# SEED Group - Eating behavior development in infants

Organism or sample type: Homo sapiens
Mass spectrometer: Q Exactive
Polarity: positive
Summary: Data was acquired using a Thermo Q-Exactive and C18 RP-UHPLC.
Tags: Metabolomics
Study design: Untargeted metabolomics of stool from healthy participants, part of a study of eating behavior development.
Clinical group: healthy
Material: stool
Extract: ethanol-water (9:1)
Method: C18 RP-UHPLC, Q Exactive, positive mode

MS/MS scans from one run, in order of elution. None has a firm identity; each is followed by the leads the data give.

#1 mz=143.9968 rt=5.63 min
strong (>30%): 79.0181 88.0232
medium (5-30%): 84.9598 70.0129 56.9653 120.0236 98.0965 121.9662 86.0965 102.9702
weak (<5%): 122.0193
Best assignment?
Fragments with one fitting formula: 79.0181 C5H3O+. No formula scored well. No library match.

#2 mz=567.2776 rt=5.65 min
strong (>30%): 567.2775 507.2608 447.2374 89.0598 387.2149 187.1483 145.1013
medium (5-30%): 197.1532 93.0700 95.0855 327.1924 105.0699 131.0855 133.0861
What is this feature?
Ion C27H44NaO11+, likely [M+Na]+ of C27H44O11; structure open. Another ion of the same compound would help confirm this.
Peaks: 89.0598: C4H9O2+ | 93.0700: C7H9+ | 95.0855: C7H11+ | 105.0699: C8H9+ | 131.0855: C10H11+ | 145.1013: C11H13+ | 187.1483: C14H19+ | 197.1532: C12H21O2+ | 327.1924: C19H28NaO3+ | 387.2149: C21H32NaO5+ | 507.2608: C27H39O9+ | 567.2775: precursor

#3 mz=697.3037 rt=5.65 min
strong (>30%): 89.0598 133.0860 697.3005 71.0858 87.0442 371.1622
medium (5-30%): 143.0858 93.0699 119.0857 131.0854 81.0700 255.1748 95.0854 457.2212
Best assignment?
Formula candidates: C29H49N2O17+ (100% of fragment height); C34H49O15+ (96% of fragment height). Assuming C29H49N2O17+: main product ions: 457.2212 C26H33O7+, 255.1748 C18H23O+, 143.0858 C11H11+, 131.0854 C10H11+, 119.0857 C9H11+, 95.0854 C7H11+, 93.0699 C7H9+, 89.0598 C4H9O2+, 87.0442 C4H7O2+, 81.0700 C6H9+, 71.0858 C5H11+. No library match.

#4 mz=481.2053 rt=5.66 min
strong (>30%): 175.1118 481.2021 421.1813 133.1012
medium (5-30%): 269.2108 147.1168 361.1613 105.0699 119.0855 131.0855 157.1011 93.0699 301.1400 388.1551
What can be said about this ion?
Ion C22H34NaO10+, likely [M+Na]+ of C22H34O10; structure open.
Peaks: 93.0699: C7H9+ | 105.0699: C8H9+ | 119.0855: C9H11+ | 131.0855: C10H11+ | 147.1168: C11H15+ | 157.1011: C12H13+ | 175.1118: C12H15O+ | 269.2108: C16H29O3+ | 301.1400: C16H22NaO4+ | 361.1613: C18H26NaO6+ | 421.1813: C20H30NaO8+ | 481.2021: precursor

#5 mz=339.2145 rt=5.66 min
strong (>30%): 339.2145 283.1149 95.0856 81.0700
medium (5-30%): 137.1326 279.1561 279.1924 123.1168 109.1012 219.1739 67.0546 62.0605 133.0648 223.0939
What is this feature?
Ion C17H32NaO5+, likely [M+Na]+ of C17H32O5; structure open.
Peaks: 67.0546: C5H7+ | 81.0700: C6H9+ | 95.0856: C7H11+ | 109.1012: C8H13+ | 123.1168: C9H15+ | 133.0648: C9H9O+ | 137.1326: C10H17+ | 219.1739: C15H23O+ | 223.0939: C10H16NaO4+ | 279.1561: C14H24NaO4+ | 279.1924: C15H28NaO3+ | 339.2145: precursor

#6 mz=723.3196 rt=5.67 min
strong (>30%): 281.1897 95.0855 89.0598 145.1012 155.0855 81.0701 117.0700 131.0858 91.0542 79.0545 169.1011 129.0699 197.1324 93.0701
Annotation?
Fragments with one fitting formula: 169.1011 C13H13+, 155.0855 C12H11+, 145.1012 C11H13+, 131.0858 C10H11+, 129.0699 C10H9+, 117.0700 C9H9+, 95.0855 C7H11+, 93.0701 C7H9+, 91.0542 C7H7+, 89.0598 C4H9O2+, 81.0701 C6H9+, 79.0545 C6H7+. Formula candidates: C36H51O15+ (100% of fragment height); C29H56O18P+ (100% of fragment height). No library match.

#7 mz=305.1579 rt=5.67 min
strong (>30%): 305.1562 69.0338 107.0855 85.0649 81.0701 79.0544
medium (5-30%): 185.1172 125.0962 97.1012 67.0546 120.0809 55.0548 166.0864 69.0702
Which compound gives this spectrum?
Fragments with one fitting formula: 120.0809 C8H10N+, 107.0855 C8H11+, 97.1012 C7H13+, 85.0649 C5H9O+, 81.0701 C6H9+, 79.0544 C6H7+, 69.0702 C5H9+, 69.0338 C4H5O+, 67.0546 C5H7+, 55.0548 C4H7+. Formula candidates: C14H25O7+ (88% of fragment height). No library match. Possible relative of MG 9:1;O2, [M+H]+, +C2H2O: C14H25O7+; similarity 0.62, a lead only.

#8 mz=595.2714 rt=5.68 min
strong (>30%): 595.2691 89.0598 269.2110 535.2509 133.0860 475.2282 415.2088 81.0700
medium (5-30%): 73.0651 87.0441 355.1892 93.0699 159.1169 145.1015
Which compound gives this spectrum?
Best ion formula, uncertain: C28H44NaO12+. Another ion of the same compound would help confirm this.
Peaks: 73.0651: C4H9O+ | 81.0700: C6H9+ | 87.0441: C4H7O2+ | 89.0598: C4H9O2+ | 93.0699: C7H9+ | 145.1015: C11H13+ | 159.1169: C12H15+ | 269.2110: C16H29O3+ | 355.1892: C20H28NaO4+ | 415.2088: C22H32NaO6+ | 475.2282: C24H36NaO8+ | 535.2509: C26H40NaO10+ | 595.2691: precursor

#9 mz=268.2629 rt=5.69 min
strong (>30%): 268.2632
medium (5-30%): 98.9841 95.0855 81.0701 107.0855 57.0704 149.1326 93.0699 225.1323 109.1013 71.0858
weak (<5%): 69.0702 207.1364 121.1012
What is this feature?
Best ion formula, uncertain: C17H34NO+. Possibly formed in the source.
Peaks: 57.0704: C4H9+ | 69.0702: C5H9+ | 71.0858: C5H11+ | 81.0701: C6H9+ | 93.0699: C7H9+ | 95.0855: C7H11+ | 107.0855: C8H11+ | 109.1013: C8H13+ | 121.1012: C9H13+ | 268.2632: precursor

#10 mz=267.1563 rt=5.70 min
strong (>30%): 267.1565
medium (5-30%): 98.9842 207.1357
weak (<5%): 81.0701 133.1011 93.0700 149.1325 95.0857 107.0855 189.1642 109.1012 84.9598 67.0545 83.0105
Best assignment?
Best ion formula, uncertain: C13H24NaO4+.
Peaks: 67.0545: C5H7+ | 81.0701: C6H9+ | 83.0105: C2H4NaO2+ | 93.0700: C7H9+ | 95.0857: C7H11+ | 107.0855: C8H11+ | 109.1012: C8H13+ | 149.1325: C11H17+ | 207.1357: C11H20NaO2+ | 267.1565: precursor

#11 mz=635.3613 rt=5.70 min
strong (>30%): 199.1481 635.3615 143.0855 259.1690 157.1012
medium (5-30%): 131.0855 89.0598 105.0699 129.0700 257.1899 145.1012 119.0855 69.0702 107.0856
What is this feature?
Ion C29H56NaO13+, likely [M+Na]+ of C29H56O13; structure open. Another ion of the same compound would help confirm this.
Peaks: 69.0702: C5H9+ | 89.0598: C4H9O2+ | 105.0699: C8H9+ | 107.0856: C8H11+ | 119.0855: C9H11+ | 129.0700: C10H9+ | 131.0855: C10H11+ | 143.0855: C11H11+ | 145.1012: C11H13+ | 157.1012: C12H13+ | 199.1481: C15H19+ | 257.1899: C18H25O+ | 259.1690: C17H23O2+ | 635.3615: precursor

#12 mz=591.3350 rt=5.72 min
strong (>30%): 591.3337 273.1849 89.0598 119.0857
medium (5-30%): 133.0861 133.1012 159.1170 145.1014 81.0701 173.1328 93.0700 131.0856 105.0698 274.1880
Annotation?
Ion C27H52NaO12+, likely [M+Na]+ of C27H52O12; structure open. Another ion of the same compound would help confirm this.
Peaks: 81.0701: C6H9+ | 89.0598: C4H9O2+ | 93.0700: C7H9+ | 105.0698: C8H9+ | 119.0857: C9H11+ | 131.0856: C10H11+ | 145.1014: C11H13+ | 159.1170: C12H15+ | 173.1328: C13H17+ | 273.1849: C18H25O2+ | 591.3337: precursor

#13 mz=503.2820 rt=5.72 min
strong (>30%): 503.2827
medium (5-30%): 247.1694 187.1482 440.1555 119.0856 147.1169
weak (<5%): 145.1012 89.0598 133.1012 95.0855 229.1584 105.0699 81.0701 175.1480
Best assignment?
Ion C23H44NaO10+, likely [M+Na]+ of C23H44O10; structure open. Another ion of the same compound would help confirm this.
Peaks: 81.0701: C6H9+ | 89.0598: C4H9O2+ | 95.0855: C7H11+ | 105.0699: C8H9+ | 119.0856: C9H11+ | 145.1012: C11H13+ | 147.1169: C11H15+ | 175.1480: C13H19+ | 187.1482: C14H19+ | 229.1584: C16H21O+ | 247.1694: C16H23O2+ | 503.2827: precursor

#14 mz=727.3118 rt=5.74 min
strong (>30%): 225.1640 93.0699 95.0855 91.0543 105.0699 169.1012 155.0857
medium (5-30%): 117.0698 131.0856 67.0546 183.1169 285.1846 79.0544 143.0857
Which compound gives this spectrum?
Fragments with one fitting formula: 169.1012 C13H13+, 155.0857 C12H11+, 143.0857 C11H11+, 131.0856 C10H11+, 117.0698 C9H9+, 105.0699 C8H9+, 95.0855 C7H11+, 93.0699 C7H9+, 91.0543 C7H7+, 79.0544 C6H7+, 67.0546 C5H7+. Formula candidates: C30H51N2O18+ (100% of fragment height); C42H47O11+ (100% of fragment height). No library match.

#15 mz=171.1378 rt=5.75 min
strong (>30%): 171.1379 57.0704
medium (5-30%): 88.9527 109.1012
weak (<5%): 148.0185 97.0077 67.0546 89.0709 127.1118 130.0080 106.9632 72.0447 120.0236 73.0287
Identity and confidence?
Tentatively 2-hydroxyethyl octanoate, CCCCCCCC(=O)OCCO or a related isomer (C10H20O3, [M+H-H2O]+).
Peaks: 57.0704: C4H9+ | 67.0546: C5H7+ | 73.0287: C3H5O2+ | 109.1012: C8H13+ | 127.1118: C8H15O+ | 171.1379: precursor
Ranked candidates for C10H20O3 [M+H-H2O]+: 2-hydroxyethyl octanoate, CCCCCCCC(=O)OCCO, p=0.28 | not listed, p=0.72

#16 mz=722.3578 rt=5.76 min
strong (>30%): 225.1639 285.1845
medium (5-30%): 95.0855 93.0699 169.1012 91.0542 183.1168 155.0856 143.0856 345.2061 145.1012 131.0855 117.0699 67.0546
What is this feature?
Formula candidates: C33H56NO16+ (100% of fragment height). If right, neutral C33H52O16, [M+NH4]+. Assuming C33H56NO16+: peaks explained: 345.2061 C21H29O4+, 285.1845 C19H25O2+, 225.1639 C17H21+, 183.1168 C14H15+, 169.1012 C13H13+, 155.0856 C12H11+, 145.1012 C11H13+, 143.0856 C11H11+, 131.0855 C10H11+, 117.0699 C9H9+, 95.0855 C7H11+, 93.0699 C7H9+, 91.0542 C7H7+, 67.0546 C5H7+. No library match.

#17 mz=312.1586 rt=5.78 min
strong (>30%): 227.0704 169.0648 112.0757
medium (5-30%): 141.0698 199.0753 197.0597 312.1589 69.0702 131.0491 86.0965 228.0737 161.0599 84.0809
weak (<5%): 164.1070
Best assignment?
Likely Piperettine, O=C(C=CC=CC=Cc1ccc2c(c1)OCO2)N1CCCCC1 (C19H21NO3, [M+H]+). Likely class: Benzodioxoles.
Peaks: 69.0702: C5H9+ | 84.0809: C5H10N+ tetrahydropyridinium (piperidine type) | 86.0965: C5H12N+ | 112.0757: C6H10NO+ | 131.0491: C9H7O+ | 141.0698: C11H9+ | 161.0599: C10H9O2+ | 164.1070: C10H14NO+ | 169.0648: C12H9O+ | 197.0597: C13H9O2+ | 199.0753: C13H11O2+ | 227.0704: C14H11O3+ | 312.1589: precursor
Ranked candidates for C19H21NO3 [M+H]+: Piperettine, O=C(C=CC=CC=Cc1ccc2c(c1)OCO2)N1CCCCC1, p=0.72 | not listed, p=0.28

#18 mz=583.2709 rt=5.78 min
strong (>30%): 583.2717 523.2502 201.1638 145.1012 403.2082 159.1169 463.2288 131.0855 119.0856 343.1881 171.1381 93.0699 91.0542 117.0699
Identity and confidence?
Ion C27H44NaO12+, likely [M+Na]+ of C27H44O12; structure open. Another ion of the same compound would help confirm this.
Peaks: 91.0542: C7H7+ | 93.0699: C7H9+ | 117.0699: C9H9+ | 119.0856: C9H11+ | 131.0855: C10H11+ | 145.1012: C11H13+ | 159.1169: C12H15+ | 171.1381: C10H19O2+ | 201.1638: C15H21+ | 343.1881: C19H28NaO4+ | 403.2082: C21H32NaO6+ | 463.2288: C23H36NaO8+ | 523.2502: C25H40NaO10+ | 583.2717: precursor

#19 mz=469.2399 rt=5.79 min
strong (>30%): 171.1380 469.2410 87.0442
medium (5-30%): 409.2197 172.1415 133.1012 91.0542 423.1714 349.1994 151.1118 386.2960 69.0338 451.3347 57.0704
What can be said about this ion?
Best ion formula, uncertain: C22H38NaO9+. Another ion of the same compound would help confirm this.
Peaks: 57.0704: C4H9+ | 69.0338: C4H5O+ | 87.0442: C4H7O2+ | 91.0542: C7H7+ | 151.1118: C10H15O+ | 171.1380: C10H19O2+ | 409.2197: C20H34NaO7+ | 469.2410: precursor

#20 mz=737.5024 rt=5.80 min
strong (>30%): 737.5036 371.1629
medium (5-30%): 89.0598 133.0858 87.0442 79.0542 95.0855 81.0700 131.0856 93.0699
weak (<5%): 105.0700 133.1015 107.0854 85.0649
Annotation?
Best ion formula, uncertain: C36H74NaO13+. Likely class: Organooxygen compounds. Another ion of the same compound would help confirm this.
Peaks: 79.0542: C6H7+ | 81.0700: C6H9+ | 85.0649: C5H9O+ | 87.0442: C4H7O2+ | 89.0598: C4H9O2+ | 93.0699: C7H9+ | 95.0855: C7H11+ | 105.0700: C8H9+ | 107.0854: C8H11+ | 131.0856: C10H11+ | 737.5036: precursor

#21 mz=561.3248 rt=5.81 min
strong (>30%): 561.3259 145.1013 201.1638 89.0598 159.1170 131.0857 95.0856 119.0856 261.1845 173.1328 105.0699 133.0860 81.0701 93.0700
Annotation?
Ion C26H50NaO11+, likely [M+Na]+ of C26H50O11; structure open. Another ion of the same compound would help confirm this.
Peaks: 81.0701: C6H9+ | 89.0598: C4H9O2+ | 93.0700: C7H9+ | 95.0856: C7H11+ | 105.0699: C8H9+ | 119.0856: C9H11+ | 131.0857: C10H11+ | 145.1013: C11H13+ | 159.1170: C12H15+ | 173.1328: C13H17+ | 201.1638: C15H21+ | 261.1845: C17H25O2+ | 561.3259: precursor

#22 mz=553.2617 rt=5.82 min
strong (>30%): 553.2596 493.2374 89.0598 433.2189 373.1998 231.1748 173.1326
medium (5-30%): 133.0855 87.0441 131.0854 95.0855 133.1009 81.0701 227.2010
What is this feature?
Ion C26H42NaO11+, likely [M+Na]+ of C26H42O11; structure open.
Peaks: 81.0701: C6H9+ | 87.0441: C4H7O2+ | 89.0598: C4H9O2+ | 95.0855: C7H11+ | 131.0854: C10H11+ | 173.1326: C13H17+ | 227.2010: C14H27O2+ | 231.1748: C16H23O+ | 373.1998: C20H30NaO5+ | 433.2189: C22H34NaO7+ | 553.2596: precursor

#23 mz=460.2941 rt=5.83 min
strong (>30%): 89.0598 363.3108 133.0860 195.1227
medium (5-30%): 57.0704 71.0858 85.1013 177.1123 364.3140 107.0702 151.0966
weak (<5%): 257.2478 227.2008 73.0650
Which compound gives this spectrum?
Tentatively CCCCCCCCCCCCOCCOCCOCCOCCOS(=O)(=O)O or a related isomer (C20H42O8S, [M+NH4]+). Likely class: Organic sulfuric acids and derivatives.
Peaks: 57.0704: C4H9+ | 71.0858: C5H11+ | 85.1013: C6H13+ | 89.0598: C4H9O2+ | 107.0702: C4H11O3+ | 151.0966: C6H15O4+ | 177.1123: C8H17O4+ | 195.1227: C8H19O5+ | 363.3108: C20H43O5+
Ranked candidates for C20H42O8S [M+NH4]+: CCCCCCCCCCCCOCCOCCOCCOCCOS(=O)(=O)O, p=0.56 | not listed, p=0.44

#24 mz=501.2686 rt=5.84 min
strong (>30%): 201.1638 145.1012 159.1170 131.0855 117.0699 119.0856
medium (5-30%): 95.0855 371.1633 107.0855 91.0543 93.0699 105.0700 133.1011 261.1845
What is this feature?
Best ion formula, uncertain: C25H41O10+.
Peaks: 91.0543: C7H7+ | 93.0699: C7H9+ | 95.0855: C7H11+ | 105.0700: C8H9+ | 107.0855: C8H11+ | 117.0699: C9H9+ | 119.0856: C9H11+ | 131.0855: C10H11+ | 145.1012: C11H13+ | 159.1170: C12H15+ | 201.1638: C15H21+ | 261.1845: C17H25O2+

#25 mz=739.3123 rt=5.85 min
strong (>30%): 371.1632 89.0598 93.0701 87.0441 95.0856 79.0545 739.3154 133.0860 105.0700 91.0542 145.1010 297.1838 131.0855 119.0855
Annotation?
Fragments with one fitting formula: 145.1010 C11H13+, 131.0855 C10H11+, 119.0855 C9H11+, 105.0700 C8H9+, 95.0856 C7H11+, 93.0701 C7H9+, 91.0542 C7H7+, 89.0598 C4H9O2+, 87.0441 C4H7O2+, 79.0545 C6H7+. Formula candidates: C31H51N2O18+ (100% of fragment height). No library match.

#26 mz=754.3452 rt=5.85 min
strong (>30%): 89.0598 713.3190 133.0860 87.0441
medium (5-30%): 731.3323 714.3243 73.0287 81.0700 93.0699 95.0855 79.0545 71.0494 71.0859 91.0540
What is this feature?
Fragments with one fitting formula: 95.0855 C7H11+, 93.0699 C7H9+, 91.0540 C7H7+, 89.0598 C4H9O2+, 87.0441 C4H7O2+, 81.0700 C6H9+, 79.0545 C6H7+, 73.0287 C3H5O2+, 71.0859 C5H11+, 71.0494 C4H7O+. Formula candidates: C40H52NO13+ (95% of fragment height). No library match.

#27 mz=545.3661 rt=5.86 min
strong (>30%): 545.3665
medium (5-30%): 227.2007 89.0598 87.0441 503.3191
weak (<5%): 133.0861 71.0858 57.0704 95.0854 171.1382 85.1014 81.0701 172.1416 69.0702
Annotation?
Best ion formula, uncertain: C27H54NaO9+. Another ion of the same compound would help confirm this.
Peaks: 57.0704: C4H9+ | 69.0702: C5H9+ | 71.0858: C5H11+ | 81.0701: C6H9+ | 85.1014: C6H13+ | 87.0441: C4H7O2+ | 89.0598: C4H9O2+ | 95.0854: C7H11+ | 171.1382: C10H19O2+ | 227.2007: C14H27O2+ | 503.3191: C24H48NaO9+ | 545.3665: precursor

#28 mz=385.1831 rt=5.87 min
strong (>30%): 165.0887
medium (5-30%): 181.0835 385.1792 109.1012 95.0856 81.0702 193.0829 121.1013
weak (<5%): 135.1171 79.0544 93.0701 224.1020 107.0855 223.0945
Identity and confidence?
Fragments with one fitting formula: 121.1013 C9H13+, 109.1012 C8H13+, 95.0856 C7H11+, 81.0702 C6H9+. Formula candidates: C17H30NaO8+ (89% of fragment height). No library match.

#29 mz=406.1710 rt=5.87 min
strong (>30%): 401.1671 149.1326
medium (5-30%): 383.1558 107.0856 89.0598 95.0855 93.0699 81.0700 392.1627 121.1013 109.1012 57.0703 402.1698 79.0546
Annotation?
Fragments with one fitting formula: 149.1326 C11H17+, 121.1013 C9H13+, 109.1012 C8H13+, 107.0856 C8H11+, 95.0855 C7H11+, 93.0699 C7H9+, 89.0598 C4H9O2+, 81.0700 C6H9+, 79.0546 C6H7+, 57.0703 C4H9+. No formula scored well. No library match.
